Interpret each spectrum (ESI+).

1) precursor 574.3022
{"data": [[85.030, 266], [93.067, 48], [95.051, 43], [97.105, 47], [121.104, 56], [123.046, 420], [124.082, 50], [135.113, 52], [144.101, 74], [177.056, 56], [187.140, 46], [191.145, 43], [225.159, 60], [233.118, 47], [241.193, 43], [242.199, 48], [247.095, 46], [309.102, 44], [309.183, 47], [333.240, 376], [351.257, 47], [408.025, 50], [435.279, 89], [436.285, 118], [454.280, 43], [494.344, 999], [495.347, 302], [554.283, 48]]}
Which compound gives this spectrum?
Likely formula C28H47NO9S ([M+H]+, ion C28H48NO9S+). tR 5.7 min.
Peak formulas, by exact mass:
- m/z 494.344 C28H48NO6+
- m/z 435.279 C22H43O6S+
- m/z 351.257 C18H39O4S+
- m/z 333.240 C21H33O3+
- m/z 309.183 C21H25O2+
- m/z 247.095 C14H15O4+
- m/z 241.193 C18H25+
- m/z 191.145 C10H23OS+
- m/z 177.056 C10H9O3+
- m/z 144.101 C7H14NO2+
- m/z 123.046 C4H11O2S+
- m/z 85.030 C4H5O2+
Chance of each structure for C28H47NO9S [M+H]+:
- C[N+](C)(C)CC(CC(=O)[O-])OC(=O)CCCCCCCCCCCCCCc1cc(O)cc(OS(=O)(=O)O)c1 (in silico), p=21%
- something else, p=79%

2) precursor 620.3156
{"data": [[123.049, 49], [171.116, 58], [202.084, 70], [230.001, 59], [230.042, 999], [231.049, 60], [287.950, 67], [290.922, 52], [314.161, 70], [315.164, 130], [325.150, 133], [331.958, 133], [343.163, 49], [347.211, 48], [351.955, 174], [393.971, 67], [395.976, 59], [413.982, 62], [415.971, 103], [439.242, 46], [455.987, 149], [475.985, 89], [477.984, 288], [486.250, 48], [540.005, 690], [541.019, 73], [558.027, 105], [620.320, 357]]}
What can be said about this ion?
Best ion formula, uncertain: C25H50NO16+. The call may need more than this one scan. Much of the strong signal is not assigned to this ion. tR 5.7 min.

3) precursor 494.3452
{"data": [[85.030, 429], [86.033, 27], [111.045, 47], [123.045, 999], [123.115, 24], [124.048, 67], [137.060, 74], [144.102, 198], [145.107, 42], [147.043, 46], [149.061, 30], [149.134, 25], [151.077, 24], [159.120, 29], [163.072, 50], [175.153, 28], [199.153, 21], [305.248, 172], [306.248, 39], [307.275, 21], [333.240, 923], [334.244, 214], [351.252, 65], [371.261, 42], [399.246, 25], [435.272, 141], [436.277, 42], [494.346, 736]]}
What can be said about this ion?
Best ion formula, uncertain: C28H48NO6+. A better scan would help confirm this. tR 5.8 min.
Peak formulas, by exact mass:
- m/z 494.346 C28H48NO6+ precursor
- m/z 435.272 C25H39O6+
- m/z 351.252 C21H35O4+
- m/z 333.240 C21H33O3+
- m/z 305.248 C20H33O2+
- m/z 147.043 C9H7O2+
- m/z 144.102 C7H14NO2+
- m/z 137.060 C8H9O2+
- m/z 123.045 C7H7O2+
- m/z 111.045 C6H7O2+

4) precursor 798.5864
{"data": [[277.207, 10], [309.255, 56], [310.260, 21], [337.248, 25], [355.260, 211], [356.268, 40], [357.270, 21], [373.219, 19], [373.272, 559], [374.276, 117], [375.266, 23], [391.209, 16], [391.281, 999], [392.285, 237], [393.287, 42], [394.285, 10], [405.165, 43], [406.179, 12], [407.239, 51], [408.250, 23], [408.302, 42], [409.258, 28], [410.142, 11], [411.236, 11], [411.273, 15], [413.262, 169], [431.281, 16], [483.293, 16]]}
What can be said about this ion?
[2M+NH4]+ of C24H38O4; best candidate, uncertain: 12-Ketolithocholic acid, CC(CCC(=O)O)C1CCC2C3CCC4CC(O)CCC4(C)C3CC(=O)C12C. Likely class: Steroids and steroid derivatives. Another ion of the same compound would help confirm this. tR 5.9 min.
Peak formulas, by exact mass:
- m/z 391.281 C24H39O4+
- m/z 373.272 C24H37O3+
- m/z 355.260 C24H35O2+
- m/z 309.255 C23H33+

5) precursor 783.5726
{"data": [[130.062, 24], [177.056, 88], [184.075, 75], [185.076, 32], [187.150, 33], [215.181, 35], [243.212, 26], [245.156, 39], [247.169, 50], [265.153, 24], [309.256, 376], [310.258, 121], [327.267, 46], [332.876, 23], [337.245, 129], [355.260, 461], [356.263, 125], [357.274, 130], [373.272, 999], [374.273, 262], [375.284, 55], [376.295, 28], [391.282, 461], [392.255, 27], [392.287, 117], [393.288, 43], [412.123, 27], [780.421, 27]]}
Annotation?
Best ion formula, uncertain: C48H79O8+. The call may need more than this one scan. tR 5.9 min.
Peak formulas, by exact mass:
- m/z 393.288 C20H41O7+
- m/z 391.282 C24H39O4+
- m/z 373.272 C24H37O3+
- m/z 355.260 C24H35O2+
- m/z 327.267 C23H35O+
- m/z 309.256 C23H33+
- m/z 247.169 C16H23O2+
Chance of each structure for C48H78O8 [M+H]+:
- CC(CCC(=O)O)C1CCC2C3C(O)CC4CC(OC(=O)CCC(C)C5CCC6C7C(O)CC8CC(O)CCC8(C)C7CC(O)C56C)CCC4(C)C3CCC12C, p=20%
- CC(CCC(=O)OC1CCC2(C)C(C1)CC(O)C1C2CC(O)C2(C)C(C(C)CCC(=O)O)CCC12)C1CCC2C3CCC4CC(O)CCC4(C)C3CC(O)C12C, p=5%
- CC(CCC(=O)OC1CCC2(C)C(C1)CC(O)C1C2CC(O)C2(C)C(C(C)CCC(=O)O)CCC12)C1CCC2C3C(O)CC4CC(O)CCC4(C)C3CCC12C, p=4%
- something else, p=71%

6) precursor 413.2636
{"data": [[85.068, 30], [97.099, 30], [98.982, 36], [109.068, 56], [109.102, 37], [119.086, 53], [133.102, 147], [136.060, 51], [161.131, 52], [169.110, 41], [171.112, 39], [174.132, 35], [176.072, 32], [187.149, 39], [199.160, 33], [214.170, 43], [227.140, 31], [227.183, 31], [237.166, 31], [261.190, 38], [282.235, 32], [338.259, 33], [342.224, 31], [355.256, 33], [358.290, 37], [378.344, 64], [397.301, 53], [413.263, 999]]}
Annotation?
The ion is C24H38NaO4+. A better scan would help confirm this. tR 5.9 min.

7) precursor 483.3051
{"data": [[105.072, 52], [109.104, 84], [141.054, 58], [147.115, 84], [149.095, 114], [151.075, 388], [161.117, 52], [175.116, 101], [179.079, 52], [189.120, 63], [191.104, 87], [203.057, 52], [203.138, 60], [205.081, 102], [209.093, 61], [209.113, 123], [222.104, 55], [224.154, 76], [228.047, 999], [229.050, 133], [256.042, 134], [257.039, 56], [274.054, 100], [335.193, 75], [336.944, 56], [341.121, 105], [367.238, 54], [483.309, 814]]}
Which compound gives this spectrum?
Best ion formula, uncertain: C28H44NaO5+. Another ion of the same compound would help confirm this. tR 5.9 min.

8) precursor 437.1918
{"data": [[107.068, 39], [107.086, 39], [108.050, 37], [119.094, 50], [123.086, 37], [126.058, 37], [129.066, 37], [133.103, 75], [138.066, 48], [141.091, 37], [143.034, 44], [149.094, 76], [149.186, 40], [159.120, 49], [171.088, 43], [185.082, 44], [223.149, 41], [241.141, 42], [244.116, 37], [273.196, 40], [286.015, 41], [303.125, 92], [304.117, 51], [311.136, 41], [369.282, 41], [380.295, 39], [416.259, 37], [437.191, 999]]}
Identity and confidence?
Best ion formula, uncertain: C24H30NaO6+. A better scan would help confirm this. tR 6.0 min.

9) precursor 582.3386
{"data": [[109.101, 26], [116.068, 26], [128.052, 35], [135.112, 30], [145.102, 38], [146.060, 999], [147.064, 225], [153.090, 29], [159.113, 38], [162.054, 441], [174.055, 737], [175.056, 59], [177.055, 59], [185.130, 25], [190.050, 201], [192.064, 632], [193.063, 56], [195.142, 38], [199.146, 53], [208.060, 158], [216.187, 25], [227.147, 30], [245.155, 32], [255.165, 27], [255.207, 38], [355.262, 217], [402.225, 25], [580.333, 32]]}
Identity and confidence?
Likely formula C34H47NO7 ([M+H]+, ion C34H48NO7+). Likely class: Steroids and steroid derivatives. A better scan would help confirm this. tR 6.0 min.
Peak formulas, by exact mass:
- m/z 355.262 C24H35O2+
- m/z 208.060 C10H10NO4+
- m/z 199.146 C15H19+
- m/z 192.064 C10H10NO3+
- m/z 190.050 C10H8NO3+
- m/z 177.055 C10H9O3+
- m/z 174.055 C10H8NO2+
- m/z 162.054 C9H8NO2+
- m/z 146.060 C9H8NO+
Chance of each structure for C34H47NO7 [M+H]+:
- CC(CCC(=O)O)C1CCC2C3C(O)CC4CC(OC(=O)CC5C(=O)Nc6ccccc65)CCC4(C)C3CC(O)C12C (in silico), p=15%
- something else, p=85%

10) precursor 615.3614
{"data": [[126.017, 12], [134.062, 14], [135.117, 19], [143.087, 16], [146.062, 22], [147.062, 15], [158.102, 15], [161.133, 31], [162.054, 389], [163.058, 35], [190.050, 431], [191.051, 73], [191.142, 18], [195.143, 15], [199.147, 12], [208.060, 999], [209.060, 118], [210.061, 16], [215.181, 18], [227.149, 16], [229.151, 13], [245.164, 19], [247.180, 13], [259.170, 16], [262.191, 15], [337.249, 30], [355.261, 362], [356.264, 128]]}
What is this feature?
Best ion formula, uncertain: C34H51N2O8+. Likely class: Steroids and steroid derivatives. tR 6.1 min.
Peak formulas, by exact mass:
- m/z 208.060 C10H10NO4+
- m/z 190.050 C10H8NO3+
- m/z 162.054 C9H8NO2+

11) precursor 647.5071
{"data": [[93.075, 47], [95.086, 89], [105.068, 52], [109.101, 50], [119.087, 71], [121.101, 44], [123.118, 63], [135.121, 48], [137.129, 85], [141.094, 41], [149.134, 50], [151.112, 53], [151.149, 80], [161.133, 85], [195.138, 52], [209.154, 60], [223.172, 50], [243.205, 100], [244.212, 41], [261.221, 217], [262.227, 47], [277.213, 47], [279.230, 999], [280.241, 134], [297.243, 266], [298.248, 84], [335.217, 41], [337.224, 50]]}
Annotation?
Best ion formula, uncertain: C36H71O9+. A better scan would help confirm this. tR 6.1 min.
Peak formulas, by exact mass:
- m/z 337.224 C16H33O7+
- m/z 297.243 C18H33O3+
- m/z 279.230 C18H31O2+
- m/z 277.213 C18H29O2+
- m/z 261.221 C18H29O+
- m/z 209.154 C13H21O2+
- m/z 195.138 C12H19O2+
- m/z 161.133 C12H17+
- m/z 151.149 C11H19+
- m/z 151.112 C10H15O+
- m/z 123.118 C9H15+
- m/z 121.101 C9H13+
- m/z 119.087 C9H11+
- m/z 109.101 C8H13+
- m/z 105.068 C8H9+
- m/z 95.086 C7H11+
Chance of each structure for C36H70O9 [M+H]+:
- O=C(O)CCCCCCCC(O)C(O)CCCCCCCCOC(=O)CCCCCCCC(O)C(O)CCCCCCCCO, p=15%
- something else, p=85%

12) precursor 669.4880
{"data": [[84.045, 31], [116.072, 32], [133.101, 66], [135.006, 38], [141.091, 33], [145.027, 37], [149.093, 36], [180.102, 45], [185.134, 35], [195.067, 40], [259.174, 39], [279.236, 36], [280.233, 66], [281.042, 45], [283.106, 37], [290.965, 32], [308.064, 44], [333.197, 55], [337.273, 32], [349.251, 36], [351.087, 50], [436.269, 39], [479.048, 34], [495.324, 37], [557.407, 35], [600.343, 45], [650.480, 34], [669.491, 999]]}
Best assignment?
Best ion formula, uncertain: C36H70NaO9+. Another ion of the same compound would help confirm this. tR 6.1 min.

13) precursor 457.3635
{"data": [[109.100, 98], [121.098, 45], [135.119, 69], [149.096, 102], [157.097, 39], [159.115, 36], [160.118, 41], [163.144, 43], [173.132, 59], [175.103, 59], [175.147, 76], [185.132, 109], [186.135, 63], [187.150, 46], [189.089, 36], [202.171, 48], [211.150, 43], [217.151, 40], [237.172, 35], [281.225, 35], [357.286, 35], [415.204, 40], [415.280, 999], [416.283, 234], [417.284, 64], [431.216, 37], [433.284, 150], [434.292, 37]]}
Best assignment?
Best ion formula, uncertain: C30H49O3+. A better scan would help confirm this. Much of the strong signal is not assigned to this ion. tR 6.2 min.

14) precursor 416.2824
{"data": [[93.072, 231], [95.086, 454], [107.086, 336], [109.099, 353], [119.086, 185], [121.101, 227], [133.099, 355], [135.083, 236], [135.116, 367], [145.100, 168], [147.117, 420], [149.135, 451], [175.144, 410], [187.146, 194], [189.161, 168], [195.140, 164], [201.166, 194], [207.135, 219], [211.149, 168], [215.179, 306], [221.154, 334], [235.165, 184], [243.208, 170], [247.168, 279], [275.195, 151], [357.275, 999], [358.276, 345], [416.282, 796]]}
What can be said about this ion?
[M+Na]+ of C24H40O4; probably ChenoDeoxyCholic acid, CC(CCC(=O)O)C1CCC2C3C(O)CC4CC(O)CCC4(C)C3CCC12C or a near isomer. What was isolated is the M+1 isotope of that ion. tR 6.2 min.

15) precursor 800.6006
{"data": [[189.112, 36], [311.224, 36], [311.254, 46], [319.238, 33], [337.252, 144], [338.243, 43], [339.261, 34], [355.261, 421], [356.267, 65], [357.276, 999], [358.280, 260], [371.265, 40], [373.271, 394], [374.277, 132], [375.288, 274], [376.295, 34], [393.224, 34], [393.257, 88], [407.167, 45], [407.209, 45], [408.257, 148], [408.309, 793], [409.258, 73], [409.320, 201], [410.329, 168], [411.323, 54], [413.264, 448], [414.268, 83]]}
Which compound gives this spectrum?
Best ion formula, uncertain: C48H82NO8+. tR 6.3 min.
Peak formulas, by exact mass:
- m/z 413.264 C26H37O4+
- m/z 411.323 C28H43O2+
- m/z 410.329 C24H44NO4+
- m/z 408.309 C24H42NO4+
- m/z 408.257 C19H38NO8+
- m/z 393.257 C30H33+
- m/z 375.288 C24H39O3+
- m/z 373.271 C24H37O3+
- m/z 357.276 C24H37O2+
- m/z 355.261 C24H35O2+
- m/z 337.252 C24H33O+

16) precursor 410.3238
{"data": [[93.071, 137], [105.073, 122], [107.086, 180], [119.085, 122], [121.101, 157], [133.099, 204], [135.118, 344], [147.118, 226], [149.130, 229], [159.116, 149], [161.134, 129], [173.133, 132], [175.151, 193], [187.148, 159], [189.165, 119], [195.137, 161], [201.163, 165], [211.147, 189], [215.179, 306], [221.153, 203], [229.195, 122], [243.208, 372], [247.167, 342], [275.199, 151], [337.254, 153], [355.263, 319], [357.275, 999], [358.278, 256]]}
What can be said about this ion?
The ion is C24H44NO4+. A better scan would help confirm this. Much of the strong signal is not assigned to this ion. tR 6.3 min.

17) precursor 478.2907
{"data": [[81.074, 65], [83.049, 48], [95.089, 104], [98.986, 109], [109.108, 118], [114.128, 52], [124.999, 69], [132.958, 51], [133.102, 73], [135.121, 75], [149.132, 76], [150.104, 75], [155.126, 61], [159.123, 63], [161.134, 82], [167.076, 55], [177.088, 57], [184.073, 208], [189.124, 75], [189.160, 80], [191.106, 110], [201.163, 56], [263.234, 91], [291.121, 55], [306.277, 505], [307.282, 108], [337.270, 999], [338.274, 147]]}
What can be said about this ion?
The ion is C23H45NO7P+. tR 6.3 min.

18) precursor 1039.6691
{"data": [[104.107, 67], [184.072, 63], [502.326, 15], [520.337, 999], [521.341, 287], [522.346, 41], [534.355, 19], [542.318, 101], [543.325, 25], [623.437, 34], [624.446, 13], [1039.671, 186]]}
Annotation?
Best ion formula, uncertain: C52H101N2O14P2+. A better scan would help confirm this. Much of the strong signal is not assigned to this ion. tR 6.4 min.

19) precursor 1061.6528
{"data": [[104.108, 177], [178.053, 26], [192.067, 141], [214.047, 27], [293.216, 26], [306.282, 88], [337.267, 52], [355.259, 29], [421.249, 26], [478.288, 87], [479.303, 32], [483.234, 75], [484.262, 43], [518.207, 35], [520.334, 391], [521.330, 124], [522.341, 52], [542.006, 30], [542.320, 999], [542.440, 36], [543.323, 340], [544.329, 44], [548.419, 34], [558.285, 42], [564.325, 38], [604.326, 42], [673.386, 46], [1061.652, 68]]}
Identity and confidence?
Best ion formula, uncertain: C52H100N2NaO14P2+. A better scan would help confirm this. Much of the strong signal is not assigned to this ion. tR 6.4 min.

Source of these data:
Organism or sample type: Mus musculus
Instrument: maXis 4G
Study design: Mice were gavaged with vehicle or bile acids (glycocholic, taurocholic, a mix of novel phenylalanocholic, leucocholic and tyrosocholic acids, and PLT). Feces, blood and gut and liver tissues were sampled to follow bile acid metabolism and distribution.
Run details: extract: methanol-water (7:3); material: feces; treatment: glycocholic acid gavage
Title: Bile acids gavage experiment
